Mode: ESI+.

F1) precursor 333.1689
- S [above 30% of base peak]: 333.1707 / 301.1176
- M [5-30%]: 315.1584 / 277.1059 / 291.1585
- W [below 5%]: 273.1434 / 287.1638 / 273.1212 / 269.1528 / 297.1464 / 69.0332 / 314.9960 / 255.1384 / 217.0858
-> Losses from the precursor: H2O to 315.1584, C2H2O to 291.1585, C4H8 to 277.1059. Fragments with one fitting formula: 69.0332 C4H5O+. Retention time: 5.7 min.

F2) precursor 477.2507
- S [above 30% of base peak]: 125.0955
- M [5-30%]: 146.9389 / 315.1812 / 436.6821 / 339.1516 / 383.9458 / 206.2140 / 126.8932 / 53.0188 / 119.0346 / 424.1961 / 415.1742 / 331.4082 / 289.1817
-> Fragments with one fitting formula: 125.0955 C8H13O+, 119.0346 C5H3N4+. Retention time: 5.3 min.

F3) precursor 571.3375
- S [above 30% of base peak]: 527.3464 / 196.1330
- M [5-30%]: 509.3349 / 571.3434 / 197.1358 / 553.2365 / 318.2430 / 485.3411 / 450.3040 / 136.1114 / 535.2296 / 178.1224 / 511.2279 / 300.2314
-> Losses from the precursor: CO2 to 527.3464. Fragments with one fitting formula: 136.1114 C9H14N+. Retention time: 6.0 min.

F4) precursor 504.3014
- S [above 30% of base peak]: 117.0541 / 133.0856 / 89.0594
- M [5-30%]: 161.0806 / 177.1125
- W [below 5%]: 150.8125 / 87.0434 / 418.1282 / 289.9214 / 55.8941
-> [M+NH4]+ of C21H42O12, probably COC(=O)COCCOCCOCCOCCOCCOCCOCCOCCOCCO. Class: Carboxylic acids and derivatives. Estimated probability 0.76. Retention time: 4.4 min.
Chance of each structure for C21H42O12 [M+NH4]+: COC(=O)COCCOCCOCCOCCOCCOCCOCCOCCOCCO (0.76) | none of these (0.24)
Peak assignments: 87.0434 C4H7O2+ | 89.0594 C4H9O2+ (piece *CCOCCO) | 117.0541 C5H9O3+ | 133.0856 C6H13O3+ (piece *CCOCCOCCO) | 161.0806 C7H13O4+

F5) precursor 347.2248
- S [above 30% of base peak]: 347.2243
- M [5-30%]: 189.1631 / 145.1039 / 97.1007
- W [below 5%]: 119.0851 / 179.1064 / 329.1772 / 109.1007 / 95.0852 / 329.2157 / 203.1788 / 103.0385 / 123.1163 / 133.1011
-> Fragments with one fitting formula: 133.1011 C10H13+, 123.1163 C9H15+, 119.0851 C9H11+, 109.1007 C8H13+, 103.0385 C4H7O3+, 97.1007 C7H13+, 95.0852 C7H11+. Ranked ion formulas (unconfirmed): C18H35O4S+ 0.46. Retention time: 5.6 min.

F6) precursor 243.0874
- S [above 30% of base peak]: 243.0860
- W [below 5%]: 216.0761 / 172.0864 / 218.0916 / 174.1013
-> [M+H]+ of C12H10N4O2; best candidate, uncertain: lumichrome, Cc1cc2nc3[nH]c(=O)[nH]c(=O)c3nc2cc1C. Estimated probability 0.60. Retention time: 4.7 min.
Chance of each structure for C12H10N4O2 [M+H]+: lumichrome, Cc1cc2nc3[nH]c(=O)[nH]c(=O)c3nc2cc1C (0.60) | 9,10-dimethylbenzo[g]pteridine-2,4-dione, Cc1cccc2nc3c(=O)[nH]c(=O)nc-3n(C)c12 (0.10) | Cc1cc(C)c2nc3c(=O)[nH][nH]c(=O)c3nc2c1 (0.05) | none of these (0.25)
Peak assignments: 172.0864 C10H10N3+ (C2HNO2 lost) | 216.0761 C11H10N3O2+ (HCN lost) | 243.0860 C12H11N4O2+ precursor

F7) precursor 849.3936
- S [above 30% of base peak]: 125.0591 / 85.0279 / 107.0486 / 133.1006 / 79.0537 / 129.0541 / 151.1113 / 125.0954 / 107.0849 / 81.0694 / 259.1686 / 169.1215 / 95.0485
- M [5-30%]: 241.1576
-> Fragments with one fitting formula: 169.1215 C10H17O2+, 151.1113 C10H15O+, 133.1006 C10H13+, 129.0541 C6H9O3+, 125.0954 C8H13O+, 125.0591 C7H9O2+, 107.0849 C8H11+, 107.0486 C7H7O+, 95.0485 C6H7O+, 85.0279 C4H5O2+, 81.0694 C6H9+, 79.0537 C6H7+. Retention time: 5.0 min.

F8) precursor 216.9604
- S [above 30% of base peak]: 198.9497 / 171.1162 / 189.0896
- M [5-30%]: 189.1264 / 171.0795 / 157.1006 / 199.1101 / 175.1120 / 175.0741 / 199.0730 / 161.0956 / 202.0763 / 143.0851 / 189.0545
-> The ion is C6H6BrN2O2+. A better scan would help confirm this. Retention time: 4.0 min.

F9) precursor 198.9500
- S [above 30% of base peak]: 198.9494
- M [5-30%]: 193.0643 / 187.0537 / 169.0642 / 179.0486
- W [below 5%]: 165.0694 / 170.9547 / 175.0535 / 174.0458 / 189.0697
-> Best ion formula, uncertain: C6H4BrN2O+. This ion alone may not settle the call. Retention time: 4.0 min.

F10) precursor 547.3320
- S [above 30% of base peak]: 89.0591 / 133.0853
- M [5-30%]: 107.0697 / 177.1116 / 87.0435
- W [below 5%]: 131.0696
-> [M+H]+ of C24H50O13, probably dodecaethylene glycol, OCCOCCOCCOCCOCCOCCOCCOCCOCCOCCOCCOCCO. Estimated probability 0.84. Retention time: 4.1 min.
Chance of each structure for C24H50O13 [M+H]+: dodecaethylene glycol, OCCOCCOCCOCCOCCOCCOCCOCCOCCOCCOCCOCCO (0.84) | none of these (0.16)
Peak assignments: 87.0435 C4H7O2+ | 89.0591 C4H9O2+ (piece *CCOCCO) | 107.0697 C4H11O3+ (piece *OCCOCCO) | 131.0696 C6H11O3+ | 133.0853 C6H13O3+ (piece *CCOCCOCCO) | 177.1116 C8H17O4+ (piece *CCOCCOCCOCCO)

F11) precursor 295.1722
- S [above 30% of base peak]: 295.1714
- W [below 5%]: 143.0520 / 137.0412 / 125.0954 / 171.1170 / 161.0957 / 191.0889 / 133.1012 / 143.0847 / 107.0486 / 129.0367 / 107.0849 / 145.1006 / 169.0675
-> Ranked ion formulas (unconfirmed): C17H27O2S+ 0.89. If C17H27O2S+: fragments: 191.0889 C12H15S+, 171.1170 C13H15+, 169.0675 C9H13OS+, 161.0957 C11H13O+, 145.1006 C11H13+, 143.0847 C11H11+, 143.0520 C7H11OS+, 137.0412 C8H9S+, 133.1012 C10H13+, 129.0367 C6H9OS+, 125.0954 C8H13O+, 107.0849 C8H11+, 107.0486 C7H7O+. Retention time: 4.6 min.

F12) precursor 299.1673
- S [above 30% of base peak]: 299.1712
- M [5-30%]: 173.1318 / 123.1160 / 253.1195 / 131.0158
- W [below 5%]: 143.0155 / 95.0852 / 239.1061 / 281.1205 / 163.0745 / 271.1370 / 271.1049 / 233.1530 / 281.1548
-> Losses from the precursor: H2O to 281.1548. Fragments with one fitting formula: 123.1160 C9H15+, 95.0852 C7H11+. Retention time: 4.1 min.

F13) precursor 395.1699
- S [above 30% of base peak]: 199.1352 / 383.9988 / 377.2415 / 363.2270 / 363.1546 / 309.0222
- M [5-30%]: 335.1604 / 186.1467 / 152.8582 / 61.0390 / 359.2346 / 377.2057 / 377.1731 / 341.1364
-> Losses from the precursor: 3 H2O to 341.1364. Retention time: 4.7 min.

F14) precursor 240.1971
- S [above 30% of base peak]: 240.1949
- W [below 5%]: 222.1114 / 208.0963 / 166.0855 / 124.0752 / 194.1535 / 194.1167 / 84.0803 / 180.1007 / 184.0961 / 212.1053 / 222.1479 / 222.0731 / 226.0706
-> Fragments with one fitting formula: 124.0752 C7H10NO+, 84.0803 C5H10N+. Commonly read as 84.0803 (lysine or pipecolate immonium), though other structures fit. Retention time: 4.0 min.

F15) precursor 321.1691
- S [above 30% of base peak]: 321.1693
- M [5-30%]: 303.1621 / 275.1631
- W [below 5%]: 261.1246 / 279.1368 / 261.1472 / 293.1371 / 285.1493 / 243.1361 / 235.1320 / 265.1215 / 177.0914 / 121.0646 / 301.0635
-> The ion is C18H25O5+. Retention time: 5.8 min.

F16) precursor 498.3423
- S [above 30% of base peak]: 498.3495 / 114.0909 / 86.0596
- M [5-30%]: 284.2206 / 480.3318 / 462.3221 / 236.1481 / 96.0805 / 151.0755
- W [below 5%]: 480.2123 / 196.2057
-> Fragments with one fitting formula: 114.0909 C6H12NO+, 96.0805 C6H10N+, 86.0596 C4H8NO+. Retention time: 5.4 min.

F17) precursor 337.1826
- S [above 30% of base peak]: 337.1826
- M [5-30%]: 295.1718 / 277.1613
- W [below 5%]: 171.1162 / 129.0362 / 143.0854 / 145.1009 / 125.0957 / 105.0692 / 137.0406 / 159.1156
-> Best ion formula, uncertain: C19H29O3S+. Estimated probability 0.82. Retention time: 5.2 min.
Peak assignments: 105.0692 C8H9+ | 125.0957 C8H13O+ | 129.0362 C6H9OS+ | 137.0406 C8H9S+ | 143.0854 C11H11+ | 145.1009 C11H13+ | 159.1156 C12H15+ | 171.1162 C13H15+ | 277.1613 C17H25OS+ (C2H4O2 lost) | 295.1718 C17H27O2S+ (C2H2O lost) | 337.1826 C19H29O3S+ precursor

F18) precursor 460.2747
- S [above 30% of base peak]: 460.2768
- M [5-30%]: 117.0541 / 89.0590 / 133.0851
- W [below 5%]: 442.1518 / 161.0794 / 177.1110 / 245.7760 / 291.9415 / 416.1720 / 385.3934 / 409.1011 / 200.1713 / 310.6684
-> Fragments with one fitting formula: 133.0851 C6H13O3+, 117.0541 C5H9O3+, 89.0590 C4H9O2+. Commonly read as 133.0851 (polyethylene glycol unit), 89.0590 (polyethylene glycol unit), though other structures fit. Retention time: 4.2 min.

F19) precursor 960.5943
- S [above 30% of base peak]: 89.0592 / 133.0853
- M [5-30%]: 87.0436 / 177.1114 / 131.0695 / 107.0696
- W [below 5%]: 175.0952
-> [M+NH4]+ of C42H86O22, probably OCCOCCOCCOCCOCCOCCOCCOCCOCCOCCOCCOCCOCCOCCOCCOCCOCCOCCOCCOCCOCCO. Estimated probability 0.76. Retention time: 5.0 min.
Chance of each structure for C42H86O22 [M+NH4]+: OCCOCCOCCOCCOCCOCCOCCOCCOCCOCCOCCOCCOCCOCCOCCOCCOCCOCCOCCOCCOCCO (0.76) | none of these (0.24)
Peak assignments: 87.0436 C4H7O2+ | 89.0592 C4H9O2+ (piece *CCOCCO) | 107.0696 C4H11O3+ (piece *OCCOCCO) | 131.0695 C6H11O3+ | 133.0853 C6H13O3+ (piece *CCOCCOCCO) | 175.0952 C8H15O4+ | 177.1114 C8H17O4+ (piece *CCOCCOCCOCCO)

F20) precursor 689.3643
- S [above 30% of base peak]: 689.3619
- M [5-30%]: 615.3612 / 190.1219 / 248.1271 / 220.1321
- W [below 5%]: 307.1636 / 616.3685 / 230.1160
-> Losses from the precursor: C2H2O3 to 615.3612. Ranked ion formulas (unconfirmed): C36H53N2O11+ 0.10. Retention time: 5.2 min.

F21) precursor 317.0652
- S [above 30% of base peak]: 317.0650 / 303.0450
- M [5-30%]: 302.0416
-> The ion is C16H13O7+. Retention time: 5.7 min.

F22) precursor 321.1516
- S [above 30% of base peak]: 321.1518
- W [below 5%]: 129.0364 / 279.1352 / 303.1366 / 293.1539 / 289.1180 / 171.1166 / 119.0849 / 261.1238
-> Fragments with one fitting formula: 171.1166 C13H15+, 119.0849 C9H11+. Retention time: 4.7 min.

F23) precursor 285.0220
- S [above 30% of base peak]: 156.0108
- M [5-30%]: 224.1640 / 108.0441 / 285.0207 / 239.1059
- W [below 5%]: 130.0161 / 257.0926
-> Ranked ion formulas (unconfirmed): C15H7ClFN2O+ 0.18. Retention time: 4.3 min.

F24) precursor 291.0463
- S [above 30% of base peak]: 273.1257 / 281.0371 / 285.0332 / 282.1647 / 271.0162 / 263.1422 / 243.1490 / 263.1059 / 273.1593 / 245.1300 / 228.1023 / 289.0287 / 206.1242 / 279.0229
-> Likely metal adduct ion. Estimated probability 0.51. Retention time: 4.6 min.

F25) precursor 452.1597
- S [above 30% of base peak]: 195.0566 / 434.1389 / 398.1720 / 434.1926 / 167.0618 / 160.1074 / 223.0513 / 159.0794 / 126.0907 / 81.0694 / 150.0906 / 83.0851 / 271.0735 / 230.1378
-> Fragments with one fitting formula: 160.1074 C6H14N3O2+, 150.0906 C9H12NO+, 126.0907 C7H12NO+, 83.0851 C6H11+, 81.0694 C6H9+. Retention time: 5.9 min.

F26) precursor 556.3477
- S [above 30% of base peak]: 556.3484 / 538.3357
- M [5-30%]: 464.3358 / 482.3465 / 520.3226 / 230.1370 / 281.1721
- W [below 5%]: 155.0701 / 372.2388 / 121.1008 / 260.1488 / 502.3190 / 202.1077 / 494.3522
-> Losses from the precursor: H2O to 538.3357, C2H2O3 to 482.3465. Fragments with one fitting formula: 155.0701 C8H11O3+, 121.1008 C9H13+. Retention time: 4.1 min.

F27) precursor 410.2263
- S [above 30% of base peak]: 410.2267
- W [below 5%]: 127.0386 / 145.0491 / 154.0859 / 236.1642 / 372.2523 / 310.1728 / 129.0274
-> Fragments with one fitting formula: 154.0859 C8H12NO2+, 145.0491 C6H9O4+, 127.0386 C6H7O3+. Retention time: 5.8 min.

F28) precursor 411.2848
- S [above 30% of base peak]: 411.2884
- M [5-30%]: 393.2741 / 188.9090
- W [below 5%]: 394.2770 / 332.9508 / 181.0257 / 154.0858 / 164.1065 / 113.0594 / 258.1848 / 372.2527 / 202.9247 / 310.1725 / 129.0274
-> Best ion formula, uncertain: C22H39N2O5+. Retention time: 5.9 min.

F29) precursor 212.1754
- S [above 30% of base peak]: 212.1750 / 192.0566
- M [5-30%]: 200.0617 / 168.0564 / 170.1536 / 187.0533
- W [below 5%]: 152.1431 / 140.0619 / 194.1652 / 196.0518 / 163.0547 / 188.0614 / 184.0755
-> Best ion formula, uncertain: C11H22N3O+. This spectrum alone may not be enough to confirm it. Retention time: 4.8 min.

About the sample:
Source given for the study: environmental samples
Instrument: LTQ Orbitrap Elite
Method: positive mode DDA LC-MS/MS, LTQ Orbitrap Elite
Extract: PPL solid-phase extraction
Material: seawater dissolved organic matter
Setting: coastal pier, diel sampling
Project: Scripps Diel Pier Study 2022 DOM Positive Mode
